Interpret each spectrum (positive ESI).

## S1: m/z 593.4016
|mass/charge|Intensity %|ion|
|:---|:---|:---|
|593.4016|100|C32H58NaO8+ precursor|
|213.0754|49|C10H13O5+|
|533.3802|28|C30H54NaO6+|
|591.3866|26||
|421.2558|13|C22H38NaO6+|
|481.2762|11|C24H42NaO8+|
|534.3823|9||
|479.2603|8|C24H40NaO8+|
|214.0779|7||
|149.0583|6||
-> Tentatively tris(2-ethylhexyl) 2-acetyloxypropane-1,2,3-tricarboxylate, CCCCC(CC)COC(=O)CC(CC(=O)OCC(CC)CCCC)(OC(C)=O)C(=O)OCC(CC)CCCC (C32H58O8, [M+Na]+). (p = 0.57). It comes off at 10.2 min.
Structure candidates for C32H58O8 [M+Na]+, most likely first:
tris(2-ethylhexyl) 2-acetyloxypropane-1,2,3-tricarboxylate, CCCCC(CC)COC(=O)CC(CC(=O)OCC(CC)CCCC)(OC(C)=O)C(=O)OCC(CC)CCCC (57%)
CC(=O)OC(CC(=O)OCCCCCC(C)C)(CC(=O)OCCCCCC(C)C)C(=O)OCCCCCC(C)C (6%)
something else (37%)

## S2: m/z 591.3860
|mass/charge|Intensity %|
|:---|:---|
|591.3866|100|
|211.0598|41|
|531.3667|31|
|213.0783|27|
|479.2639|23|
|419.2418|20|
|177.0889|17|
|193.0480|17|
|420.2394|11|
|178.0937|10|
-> Precursor loses C2H4O2 to 531.3667. It comes off at 10.3 min.

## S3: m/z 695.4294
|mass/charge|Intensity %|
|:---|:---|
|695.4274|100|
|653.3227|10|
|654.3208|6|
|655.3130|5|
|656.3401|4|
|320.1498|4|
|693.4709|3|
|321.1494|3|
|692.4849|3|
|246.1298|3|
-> No annotation. It comes off at 10.5 min.

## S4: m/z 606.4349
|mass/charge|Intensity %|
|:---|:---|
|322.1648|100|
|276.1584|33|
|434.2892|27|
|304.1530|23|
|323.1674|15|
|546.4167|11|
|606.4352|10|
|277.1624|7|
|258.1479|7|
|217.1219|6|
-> Precursor loses C2H4O2 to 546.4167. Ranked ion formulas (unconfirmed): C35H60NO7+ (score 0.43, explains 97%). It comes off at 10.1 min.

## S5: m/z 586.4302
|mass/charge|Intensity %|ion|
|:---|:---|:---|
|211.0595|100|C10H11O5+|
|177.0894|64|C11H13O2+|
|193.0502|35|C10H9O4+|
|193.1188|24||
|213.0762|19|C10H13O5+|
|212.0626|18||
|281.1737|16|C16H25O4+|
|337.2342|13|C20H33O4+|
|195.0653|9|C10H11O4+|
|441.3140|7||
-> Tentative composition C32H60NO8+. This scan alone may not settle the call. (p = 0.69). It comes off at 10.3 min.

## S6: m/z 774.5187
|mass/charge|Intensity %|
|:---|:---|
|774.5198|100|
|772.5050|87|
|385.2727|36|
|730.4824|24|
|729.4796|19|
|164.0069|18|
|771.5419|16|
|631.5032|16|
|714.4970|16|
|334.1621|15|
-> Precursor loses C2H4O2 to 714.4970. It comes off at 10.4 min.

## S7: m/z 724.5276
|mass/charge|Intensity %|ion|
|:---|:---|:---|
|361.2737|100|C23H37O3+|
|721.4842|46||
|542.4926|40|C36H64NO2+|
|364.2631|39||
|362.2763|35||
|722.4848|31||
|666.4794|29|C38H69NO6P+|
|203.1810|21||
|543.4980|20||
|131.0867|15||
-> Tentatively the lipid PE O-36:5 (C41H74NO7P, [M+H]+). (p = 0.50). It comes off at 10.7 min.

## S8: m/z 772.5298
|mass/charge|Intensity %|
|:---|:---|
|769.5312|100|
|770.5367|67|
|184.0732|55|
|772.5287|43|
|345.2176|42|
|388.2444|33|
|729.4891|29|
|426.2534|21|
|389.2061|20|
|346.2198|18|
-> Tentative composition C43H76NNaO7P+. Another ion of the same compound would help confirm this. It comes off at 10.5 min.

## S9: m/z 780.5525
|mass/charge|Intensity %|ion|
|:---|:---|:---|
|184.0734|100||
|780.5488|22|C42H80NNaO8P+ precursor|
|146.9821|14|C2H5NaO4P+|
|721.4772|14|C39H71NaO8P+|
|597.4850|12||
|722.4802|5||
|575.5059|4|C37H67O4+|
-> Tentative composition C42H80NNaO8P+. (p = 0.62). It comes off at 10.1 min.

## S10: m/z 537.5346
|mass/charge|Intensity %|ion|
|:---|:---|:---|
|282.2784|100|C18H36NO+|
|283.2824|20||
|299.3081|10||
|281.2944|8|C18H37N2+|
-> [M+H]+ of C34H68N2O2; a weak lead is N-[2-(hexadecanoylamino)ethyl]hexadecanamide, CCCCCCCCCCCCCCCC(=O)NCCNC(=O)CCCCCCCCCCCCCCC or something close to it. Class: Fatty Acyls. (p = 0.68). It comes off at 10.2 min.
Structure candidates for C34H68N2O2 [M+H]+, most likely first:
N-[2-(hexadecanoylamino)ethyl]hexadecanamide, CCCCCCCCCCCCCCCC(=O)NCCNC(=O)CCCCCCCCCCCCCCC (68%)
something else (32%)

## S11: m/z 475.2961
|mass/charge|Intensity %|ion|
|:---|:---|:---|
|251.0476|100||
|307.1089|92|C16H20O4P+|
|363.1693|43|C20H28O4P+|
|308.1156|22||
|364.1740|15||
|252.0557|15||
|147.1100|9||
|253.0572|8||
|365.1755|7||
|129.0705|5|C10H9+|
-> Likely formula C28H43O4P ([M+H]+, ion C28H44O4P+). (p = 0.87). It comes off at 10.6 min.
Structure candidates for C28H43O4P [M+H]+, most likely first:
bis(2,4-ditert-butylphenyl) hydrogen phosphate, CC(C)(C)c1ccc(OP(=O)(O)Oc2ccc(C(C)(C)C)cc2C(C)(C)C)c(C(C)(C)C)c1 (30%)
bis(2,6-ditert-butylphenyl) hydrogen phosphate, CC(C)(C)c1cccc(C(C)(C)C)c1OP(=O)(O)Oc1c(C(C)(C)C)cccc1C(C)(C)C (7%)
CC(C)(C)CC(C)(C)c1ccc(OP(=O)(O)Oc2ccc(C(C)(C)CC(C)(C)C)cc2)cc1 (4%)
bis(3,5-ditert-butylphenyl) hydrogen phosphate, CC(C)(C)c1cc(OP(=O)(O)Oc2cc(C(C)(C)C)cc(C(C)(C)C)c2)cc(C(C)(C)C)c1 (3%)
something else (56%)

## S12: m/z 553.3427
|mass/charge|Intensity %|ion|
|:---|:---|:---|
|497.2783|100|C28H43NaO4P+|
|498.2825|30||
|441.2124|13|C24H35NaO4P+|
|499.2799|4||
-> Likely formula C32H51O4P ([M+Na]+, ion C32H51NaO4P+). Another ion of the same compound would help confirm this. (p = 0.79). It comes off at 10.6 min.

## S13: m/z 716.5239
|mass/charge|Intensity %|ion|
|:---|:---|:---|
|184.0747|100|C12H10NO+|
|267.0867|38||
|575.4976|30||
|421.2515|27||
|713.5654|23||
|221.0838|20||
|322.1991|17|C18H28NO4+|
|716.5251|13|C39H75NO8P+ precursor|
|328.2402|13||
|290.1469|13||
-> Tentative composition C39H75NO8P+. (p = 0.58). It comes off at 10.4 min.

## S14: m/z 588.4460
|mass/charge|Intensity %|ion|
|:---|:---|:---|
|213.0759|100|C10H13O5+|
|195.0660|21|C10H11O4+|
|193.0497|20|C10H9O4+|
|211.0600|15|C10H11O5+|
|167.0707|13|C9H11O3+|
|214.0791|12||
|479.2646|9||
|269.1390|9|C14H21O5+|
|149.0602|8|C9H9O2+|
|185.0816|7|C9H13O4+|
-> Likely formula C32H58O8 ([M+NH4]+, ion C32H62NO8+). This scan alone may not settle the call. (p = 0.82). It comes off at 10.2 min.
Structure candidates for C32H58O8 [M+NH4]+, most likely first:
tris(2-ethylhexyl) 2-acetyloxypropane-1,2,3-tricarboxylate, CCCCC(CC)COC(=O)CC(CC(=O)OCC(CC)CCCC)(OC(C)=O)C(=O)OCC(CC)CCCC (22%)
something else (78%)

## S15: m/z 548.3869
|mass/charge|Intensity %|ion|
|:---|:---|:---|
|363.1717|100|C20H28O4P+|
|364.1740|35||
|419.2353|34|C24H36O4P+|
|307.1078|24|C16H20O4P+|
|420.2363|14||
|251.0502|13||
|475.2961|9|C28H44O4P+|
|308.1110|6||
|126.0503|6||
|249.0907|6||
-> Likely formula C32H51O4P ([M+NH4]+, ion C32H55NO4P+). (p = 0.81). It comes off at 10.7 min.
Structure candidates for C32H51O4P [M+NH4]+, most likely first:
CCCCOP(=O)(Oc1ccc(C(C)(C)C)cc1C(C)(C)C)Oc1ccc(C(C)(C)C)cc1C(C)(C)C (in silico) (13%)
something else (87%)

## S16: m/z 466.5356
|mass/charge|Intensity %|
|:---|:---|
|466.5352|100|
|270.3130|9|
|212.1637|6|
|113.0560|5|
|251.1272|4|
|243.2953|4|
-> Tentative composition C32H68N+. It comes off at 10.4 min.

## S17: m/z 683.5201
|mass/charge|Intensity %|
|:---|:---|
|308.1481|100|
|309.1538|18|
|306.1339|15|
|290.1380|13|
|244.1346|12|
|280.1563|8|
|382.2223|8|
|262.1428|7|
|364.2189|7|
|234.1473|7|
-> Ranked ion formulas (unconfirmed): C38H71N2O8+ (score 0.09, explains 95%). It comes off at 10.3 min.

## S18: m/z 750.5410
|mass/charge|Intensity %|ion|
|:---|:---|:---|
|361.2701|100|C23H37O3+|
|387.2849|81|C25H39O3+|
|695.4659|48||
|184.0747|31|C12H10NO+|
|385.2708|28||
|146.9826|28|C4H4O4P+|
|362.2765|27||
|609.5240|27|C41H69O3+|
|571.4716|23|C37H63O4+|
|135.1162|20|C10H15+|
-> Tentative composition C43H77NO7P+. (p = 0.89). It comes off at 10.3 min.

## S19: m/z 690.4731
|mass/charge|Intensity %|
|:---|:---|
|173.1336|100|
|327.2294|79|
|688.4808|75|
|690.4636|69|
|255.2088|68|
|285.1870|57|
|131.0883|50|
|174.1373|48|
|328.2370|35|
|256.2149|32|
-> Unknown. It comes off at 10.6 min.

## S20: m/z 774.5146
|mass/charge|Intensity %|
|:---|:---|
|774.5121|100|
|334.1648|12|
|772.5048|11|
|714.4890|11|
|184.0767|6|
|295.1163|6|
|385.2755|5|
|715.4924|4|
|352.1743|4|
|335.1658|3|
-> Precursor loses C2H4O2 to 714.4890. It comes off at 10.2 min.

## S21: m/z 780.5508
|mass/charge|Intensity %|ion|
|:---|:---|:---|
|184.0737|100||
|780.5475|23|C42H80NNaO8P+ precursor|
|146.9818|16|C2H5NaO4P+|
|721.4731|15|C39H71NaO8P+|
|597.4835|14||
|778.5035|14||
|722.4741|6||
|598.4841|5||
|575.5054|4|C37H67O4+|
|777.4774|4||
-> Tentative composition C42H80NNaO8P+. (p = 0.62). It comes off at 10.2 min.

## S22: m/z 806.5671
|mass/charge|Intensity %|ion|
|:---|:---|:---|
|184.0741|100||
|806.5678|33|C46H81NO8P+ precursor|
|623.5052|26||
|146.9835|24|C4H4O4P+|
|747.4938|21|C43H72O8P+|
|621.4874|10||
|622.4811|8||
|746.4844|8||
|745.4720|7||
|804.5396|7||
-> Likely the lipid PC 38:6 (C46H80NO8P, [M+H]+). (p = 0.82). It comes off at 10.3 min.

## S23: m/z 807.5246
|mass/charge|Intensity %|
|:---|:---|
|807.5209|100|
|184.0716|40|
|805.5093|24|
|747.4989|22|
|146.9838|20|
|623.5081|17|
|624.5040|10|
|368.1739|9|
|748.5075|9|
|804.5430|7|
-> Precursor loses C2H4O2 to 747.4989. It comes off at 10.7 min.

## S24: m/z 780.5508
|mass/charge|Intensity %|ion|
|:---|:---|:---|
|184.0733|100||
|780.5502|31|C42H80NNaO8P+ precursor|
|597.4830|23||
|146.9825|22||
|721.4757|21|C39H71NaO8P+|
|575.4999|14||
|355.0681|10||
|705.5411|7||
|598.4929|6||
|722.4816|6||
-> Tentative composition C42H80NNaO8P+. (p = 0.62). It comes off at 10.7 min.

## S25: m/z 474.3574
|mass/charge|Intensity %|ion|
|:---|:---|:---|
|362.2317|100|C21H32NO4+|
|288.2345|53||
|160.1114|45|C11H14N+|
|250.1080|38|C13H16NO4+|
|316.2253|32|C20H30NO2+|
|206.1177|16|C12H16NO2+|
|161.1159|14||
|289.2360|11||
|188.1024|10||
|158.0942|9||
-> Tentative composition C29H48NO4+. (p = 0.81). It comes off at 10.4 min.

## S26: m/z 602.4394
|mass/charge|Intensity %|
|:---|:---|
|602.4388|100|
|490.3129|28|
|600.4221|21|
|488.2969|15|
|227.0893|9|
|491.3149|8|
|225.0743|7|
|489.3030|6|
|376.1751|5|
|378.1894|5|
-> Ranked ion formulas (unconfirmed): C36H60NO6+ (score 0.49, explains 78%). It comes off at 10.4 min.

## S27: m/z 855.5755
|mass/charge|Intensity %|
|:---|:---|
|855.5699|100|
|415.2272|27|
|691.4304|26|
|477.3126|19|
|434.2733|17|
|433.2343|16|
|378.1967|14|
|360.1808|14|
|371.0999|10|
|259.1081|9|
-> Not annotated. It comes off at 10.4 min.

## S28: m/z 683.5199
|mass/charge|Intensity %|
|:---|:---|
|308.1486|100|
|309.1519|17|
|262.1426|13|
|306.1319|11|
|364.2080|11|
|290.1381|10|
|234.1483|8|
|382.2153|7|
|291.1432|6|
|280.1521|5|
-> Ranked ion formulas (unconfirmed): C38H71N2O8+ (score 0.10, explains 89%). It comes off at 10.2 min.

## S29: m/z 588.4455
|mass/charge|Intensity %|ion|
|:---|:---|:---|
|213.0755|100|C10H13O5+|
|193.0492|15|C10H9O4+|
|211.0590|14|C10H11O5+|
|185.0806|9|C9H13O4+|
|195.0654|8|C10H11O4+|
|214.0786|7||
|167.0697|6|C9H11O3+|
|139.0771|5||
|229.0705|5|C10H13O6+|
|479.2589|4||
-> Likely formula C32H58O8 ([M+NH4]+, ion C32H62NO8+). This scan alone may not settle the call. (p = 0.82). It comes off at 10.2 min.
Structure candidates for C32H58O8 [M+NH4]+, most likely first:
tris(2-ethylhexyl) 2-acetyloxypropane-1,2,3-tricarboxylate, CCCCC(CC)COC(=O)CC(CC(=O)OCC(CC)CCCC)(OC(C)=O)C(=O)OCC(CC)CCCC (22%)
something else (78%)

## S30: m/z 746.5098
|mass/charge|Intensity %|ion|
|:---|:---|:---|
|703.4693|100|C41H68O7P+|
|385.2724|97||
|746.5056|90|C43H73NO7P+ precursor|
|184.0746|86|C12H10NO+|
|602.5139|47|C38H68NO4+|
|164.0103|47|C4H7NO4P+|
|605.4885|38||
|704.4717|30||
|279.2713|24||
|417.2331|23||
-> Tentative composition C43H73NO7P+. This scan alone may not settle the call. (p = 0.74). It comes off at 10.3 min.

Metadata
Organism or sample type: Homo sapiens
MS platform: maXis
Method: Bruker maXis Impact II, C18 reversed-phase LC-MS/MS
Clinical group: cystic fibrosis
Material: sputum
Extract: ethyl acetate and methanol
Title: Longitudinal CF Sputum Samples
